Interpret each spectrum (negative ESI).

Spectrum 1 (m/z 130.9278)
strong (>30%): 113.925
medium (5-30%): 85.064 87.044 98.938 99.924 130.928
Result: Likely inorganic or metal-containing ion. (p = 0.80). It comes off at 5.9 min. Collision energy 21.5.

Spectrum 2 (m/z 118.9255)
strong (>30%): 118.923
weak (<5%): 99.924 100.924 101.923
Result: Likely inorganic or metal-containing ion. (p = 0.80). It comes off at 5.9 min. Collision energy 21.5.

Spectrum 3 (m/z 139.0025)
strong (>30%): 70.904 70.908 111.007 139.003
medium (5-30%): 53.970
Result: Likely inorganic or metal-containing ion. (p = 0.80). It comes off at 5.9 min. Collision energy 21.5.

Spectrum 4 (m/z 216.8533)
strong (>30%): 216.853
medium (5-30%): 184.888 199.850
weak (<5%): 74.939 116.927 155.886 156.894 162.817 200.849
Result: Likely inorganic or metal-containing ion. (p = 0.80). It comes off at 5.9 min. Collision energy 21.5.

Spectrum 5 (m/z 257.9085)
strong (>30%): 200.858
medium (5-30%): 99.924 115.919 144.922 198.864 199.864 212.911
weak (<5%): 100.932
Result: Likely inorganic or metal-containing ion. (p = 0.80). It comes off at 5.9 min. Collision energy 21.5.

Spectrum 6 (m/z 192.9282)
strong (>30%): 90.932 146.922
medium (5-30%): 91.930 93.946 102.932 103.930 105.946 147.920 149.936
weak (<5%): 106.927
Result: Likely inorganic or metal-containing ion. (p = 0.80). It comes off at 5.9 min. Collision energy 21.5.

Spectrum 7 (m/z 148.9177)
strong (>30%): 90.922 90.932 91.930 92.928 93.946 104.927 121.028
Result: Likely inorganic or metal-containing ion. (p = 0.80). It comes off at 5.9 min. Collision energy 21.5.

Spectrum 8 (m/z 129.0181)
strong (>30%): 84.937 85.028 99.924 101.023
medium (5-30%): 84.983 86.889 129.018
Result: Likely inorganic or metal-containing ion. (p = 0.80) The spectrum may be mixed. It comes off at 5.9 min. Collision energy 21.5.

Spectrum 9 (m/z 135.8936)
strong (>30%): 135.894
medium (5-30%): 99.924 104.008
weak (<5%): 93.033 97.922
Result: Likely inorganic or metal-containing ion. A better scan would help confirm this. (p = 0.78). It comes off at 5.9 min. Collision energy 21.5.

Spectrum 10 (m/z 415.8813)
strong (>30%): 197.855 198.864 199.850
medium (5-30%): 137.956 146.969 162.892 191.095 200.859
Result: Likely inorganic or metal-containing ion. (p = 0.80). It comes off at 5.9 min. Collision energy 21.5.

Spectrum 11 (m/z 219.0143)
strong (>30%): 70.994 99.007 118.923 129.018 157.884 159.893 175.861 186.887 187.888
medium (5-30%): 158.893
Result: Likely inorganic or metal-containing ion. (p = 0.80) The spectrum may be mixed. It comes off at 5.9 min. Collision energy 21.5.

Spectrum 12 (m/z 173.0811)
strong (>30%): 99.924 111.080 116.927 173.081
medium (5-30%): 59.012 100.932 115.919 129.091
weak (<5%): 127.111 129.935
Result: Likely inorganic or metal-containing ion. (p = 0.80). It comes off at 6.0 min. Collision energy 21.5.

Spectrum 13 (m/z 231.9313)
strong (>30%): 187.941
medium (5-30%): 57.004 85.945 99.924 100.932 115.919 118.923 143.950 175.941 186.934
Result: Likely inorganic or metal-containing ion. (p = 0.80). It comes off at 6.0 min. Collision energy 21.5.

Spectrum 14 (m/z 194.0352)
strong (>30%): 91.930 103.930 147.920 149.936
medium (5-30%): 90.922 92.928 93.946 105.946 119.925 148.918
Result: Likely inorganic or metal-containing ion. (p = 0.80) The spectrum may be mixed. It comes off at 6.0 min. Collision energy 21.5.

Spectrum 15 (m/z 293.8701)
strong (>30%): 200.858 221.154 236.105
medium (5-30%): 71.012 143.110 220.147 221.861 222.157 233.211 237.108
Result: Likely inorganic or metal-containing ion. A better scan would help confirm this. (p = 0.78) The spectrum may be mixed. It comes off at 6.0 min. Collision energy 21.5.

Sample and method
Sample origin: Solanum lycopersicum
Instrument: Thermo Q Exactive Plus Orbitrap
Extract: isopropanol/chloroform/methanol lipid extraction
Material: roots
Method: C30 reversed phase, negative mode
Treatment: hypoxia (48 h waterlogging)
Strain: Moneymaker
Run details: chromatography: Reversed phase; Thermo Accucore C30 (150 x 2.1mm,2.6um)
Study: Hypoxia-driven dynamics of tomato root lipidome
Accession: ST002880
